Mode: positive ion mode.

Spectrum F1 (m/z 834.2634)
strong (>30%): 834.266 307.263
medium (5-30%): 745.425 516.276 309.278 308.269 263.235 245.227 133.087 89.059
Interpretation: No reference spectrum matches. No confident formula. Fragments with one fitting formula: 133.087 C6H13O3+. Retention 715 s.

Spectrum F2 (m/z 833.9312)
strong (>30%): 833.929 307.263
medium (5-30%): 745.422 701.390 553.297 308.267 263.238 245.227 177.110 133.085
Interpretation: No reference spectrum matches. No confident formula. Retention 695 s.

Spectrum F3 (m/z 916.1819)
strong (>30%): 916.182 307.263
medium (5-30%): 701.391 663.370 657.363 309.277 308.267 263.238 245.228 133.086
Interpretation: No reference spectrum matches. No confident formula. Fragments with one fitting formula: 133.086 C6H13O3+. Retention 711 s.

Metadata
Source given for the study: food metagenome
Acquired on: maXis
Preparation in this study: Standard ethanol extraction of liquid foods; C18 reversed-phase UHPLC on a Bruker maXis Impact, positive polarity data-dependent MS/MS.
Material: Root_beer
Extract: ethanol
Method: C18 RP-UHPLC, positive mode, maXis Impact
Data set: GFOP - Food - Plate8 normalLQ
MassIVE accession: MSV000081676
